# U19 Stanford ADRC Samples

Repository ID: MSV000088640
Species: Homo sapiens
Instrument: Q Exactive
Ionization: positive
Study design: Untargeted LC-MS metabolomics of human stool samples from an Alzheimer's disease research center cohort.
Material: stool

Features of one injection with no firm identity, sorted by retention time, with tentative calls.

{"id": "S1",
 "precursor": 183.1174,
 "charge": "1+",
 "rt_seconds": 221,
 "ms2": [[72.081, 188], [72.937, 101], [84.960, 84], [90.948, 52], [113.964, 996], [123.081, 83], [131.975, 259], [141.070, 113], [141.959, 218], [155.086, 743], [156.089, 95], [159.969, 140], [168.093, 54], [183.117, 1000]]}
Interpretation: Tentative composition C14H15+. This spectrum alone may not be enough to confirm it. Much of the strong signal is not assigned to this ion.

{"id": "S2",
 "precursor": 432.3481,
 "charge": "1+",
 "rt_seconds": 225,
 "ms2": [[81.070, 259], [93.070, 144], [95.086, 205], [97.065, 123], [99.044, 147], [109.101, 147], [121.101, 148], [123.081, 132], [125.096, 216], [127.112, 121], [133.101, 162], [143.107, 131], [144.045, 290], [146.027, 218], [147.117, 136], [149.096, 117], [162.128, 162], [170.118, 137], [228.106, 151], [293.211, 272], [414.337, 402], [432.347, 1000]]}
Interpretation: Tentative composition C27H46NO3+. Confidence 0.84.
Annotated peaks: 81.070 C6H9+; 93.070 C7H9+; 95.086 C7H11+; 97.065 C6H9O+; 99.044 C5H7O2+; 109.101 C8H13+; 121.101 C9H13+; 123.081 C8H11O+; 125.096 C8H13O+; 127.112 C8H15O+; 133.101 C10H13+; 143.107 C8H15O2+; 144.045 C9H6NO+; 147.117 C11H15+; 149.096 C10H13O+; 162.128 C11H16N+; 170.118 C9H16NO2+; 293.211 C18H29O3+ (loss of C9H17N); 414.337 C27H44NO2+ (loss of H2O); 432.347 C27H46NO3+ (precursor)

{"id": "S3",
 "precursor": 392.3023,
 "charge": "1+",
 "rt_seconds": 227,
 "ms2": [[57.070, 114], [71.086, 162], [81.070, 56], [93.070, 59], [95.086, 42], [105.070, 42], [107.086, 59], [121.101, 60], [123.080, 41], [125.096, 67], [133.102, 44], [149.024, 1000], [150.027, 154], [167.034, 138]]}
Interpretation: By mass alone: 125.096 C8H13O+, 121.101 C9H13+, 107.086 C8H11+, 93.070 C7H9+, 81.070 C6H9+, 71.086 C5H11+, 57.070 C4H9+.

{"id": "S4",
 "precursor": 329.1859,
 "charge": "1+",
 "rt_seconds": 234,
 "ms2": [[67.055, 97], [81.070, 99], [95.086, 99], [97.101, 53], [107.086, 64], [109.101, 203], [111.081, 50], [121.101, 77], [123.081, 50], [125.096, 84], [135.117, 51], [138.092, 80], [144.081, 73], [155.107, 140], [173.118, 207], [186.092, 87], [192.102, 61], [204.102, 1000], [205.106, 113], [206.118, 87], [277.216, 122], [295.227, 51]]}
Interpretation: C19H25N2O3+; most likely C19H24N2O3 as [M+H]+. No structure assigned. This scan alone may not settle the call. Confidence 0.81.
Chance of each structure for C19H24N2O3 [M+H]+: CC(C)(C)c1cnc(CN2CCC(CC(=O)O)c3ccccc32)o1 (in silico), p=0.05; CC(C)(C)c1coc(CN2CCC(CC(=O)O)c3ccccc32)n1 (in silico), p=0.05; other, p=0.90
Annotated peaks: 67.055 C5H7+; 81.070 C6H9+; 95.086 C7H11+; 97.101 C7H13+; 107.086 C8H11+; 109.101 C8H13+; 111.081 C7H11O+; 121.101 C9H13+; 123.081 C8H11O+; 125.096 C8H13O+; 135.117 C10H15+ (loss of C9H10N2O3); 138.092 C8H12NO+ (loss of C11H13NO2); 144.081 C10H10N+ (loss of C9H15NO3); 155.107 C9H15O2+ (loss of C10H10N2O); 173.118 C9H17O3+ (loss of C10H8N2); 186.092 C12H12NO+ (loss of C7H13NO2); 192.102 C11H14NO2+ (loss of C8H11NO); 204.102 C12H14NO2+ (loss of C7H11NO); 206.118 C12H16NO2+ (loss of C7H9NO)

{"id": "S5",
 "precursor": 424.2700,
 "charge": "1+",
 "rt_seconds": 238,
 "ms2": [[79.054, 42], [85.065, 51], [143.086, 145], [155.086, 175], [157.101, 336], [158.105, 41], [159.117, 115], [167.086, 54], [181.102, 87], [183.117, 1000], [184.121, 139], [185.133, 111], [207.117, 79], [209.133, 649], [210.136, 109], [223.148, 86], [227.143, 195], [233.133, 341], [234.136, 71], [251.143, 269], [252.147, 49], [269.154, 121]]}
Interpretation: Tentatively pravastatin lactone, CCC(C)C(=O)OC1CC(O)C=C2C=CC(C)C(CCC3CC(O)CC(=O)O3)C21 or a related isomer (C23H34O6, [M+NH4]+). Confidence 0.51.
Chance of each structure for C23H34O6 [M+NH4]+: pravastatin lactone, CCC(C)C(=O)OC1CC(O)C=C2C=CC(C)C(CCC3CC(O)CC(=O)O3)C21, p=0.11; CC(C)CC(=O)OC1CC(O)C=C2C=CC(C)C(CCC3CC(O)CC(=O)O3)C21, p=0.06; CCC(C)C(=O)OC1CC(O)C=C2C=CC(C)C(CCC(O)CC=CC(=O)O)C21, p=0.03; CCC(C)C(=O)OC1CC=CC2=CC(O)C(C)C(CCC3CC(O)CC(=O)O3)C21, p=0.03; other, p=0.77
Annotated peaks: 79.054 C6H7+; 85.065 C5H9O+; 143.086 C11H11+; 155.086 C12H11+; 157.101 C12H13+; 159.117 C12H15+; 167.086 C13H11+; 181.102 C14H13+; 183.117 C14H15+; 185.133 C14H17+; 207.117 C16H15+; 209.133 C16H17+; 223.148 C17H19+; 227.143 C16H19O+ (loss of C7H19NO5); 233.133 C18H17+ (loss of C5H21NO6)

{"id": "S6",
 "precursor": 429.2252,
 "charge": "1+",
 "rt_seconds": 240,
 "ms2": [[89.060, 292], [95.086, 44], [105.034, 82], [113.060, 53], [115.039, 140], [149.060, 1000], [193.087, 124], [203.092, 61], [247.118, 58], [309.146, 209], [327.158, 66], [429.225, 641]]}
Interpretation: C23H34NaO6+; most likely C23H34O6 as [M+Na]+. No structure assigned. This ion alone may not settle the call. Confidence 0.87.
Annotated peaks: 95.086 C7H11+; 105.034 C7H5O+; 113.060 C6H9O2+; 115.039 C5H7O3+; 149.060 C9H9O2+; 193.087 C11H13O3+; 203.092 C9H15O5+; 247.118 C11H19O6+ (loss of C12H15Na); 309.146 C18H22NaO3+ (loss of C5H12O3); 327.158 C18H24NaO4+ (loss of C5H10O2); 429.225 C23H34NaO6+ (precursor)

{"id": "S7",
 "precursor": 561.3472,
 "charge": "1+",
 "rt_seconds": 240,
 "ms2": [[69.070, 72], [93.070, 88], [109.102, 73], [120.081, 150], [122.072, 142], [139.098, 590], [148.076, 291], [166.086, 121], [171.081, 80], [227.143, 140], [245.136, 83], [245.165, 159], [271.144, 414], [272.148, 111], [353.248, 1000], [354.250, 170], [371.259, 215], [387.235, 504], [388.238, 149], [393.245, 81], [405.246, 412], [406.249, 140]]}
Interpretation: By mass alone: 139.098 C6H11N4+, 122.072 C6H8N3+, 120.081 C8H10N+, 109.102 C8H13+, 93.070 C7H9+, 69.070 C5H9+.

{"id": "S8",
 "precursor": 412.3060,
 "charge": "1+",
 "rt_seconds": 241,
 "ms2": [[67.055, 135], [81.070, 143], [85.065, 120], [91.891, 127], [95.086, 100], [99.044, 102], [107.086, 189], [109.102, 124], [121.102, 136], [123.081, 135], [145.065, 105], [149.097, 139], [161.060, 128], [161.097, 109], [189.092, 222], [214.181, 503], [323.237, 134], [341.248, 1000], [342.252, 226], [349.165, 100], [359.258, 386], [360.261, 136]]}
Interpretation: Tentative composition C23H42NO5+. Confidence 0.79.
Annotated peaks: 67.055 C5H7+; 81.070 C6H9+; 85.065 C5H9O+; 95.086 C7H11+; 99.044 C5H7O2+; 107.086 C8H11+; 109.102 C8H13+; 121.102 C9H13+; 123.081 C8H11O+; 145.065 C10H9O+; 149.097 C10H13O+; 161.060 C10H9O2+; 161.097 C11H13O+; 189.092 C12H13O2+; 214.181 C12H24NO2+ (loss of C11H18O3); 323.237 C23H31O+ (loss of H11NO4); 341.248 C23H33O2+ (loss of H9NO3); 359.258 C23H35O3+ (loss of 2 H2O + NH3)
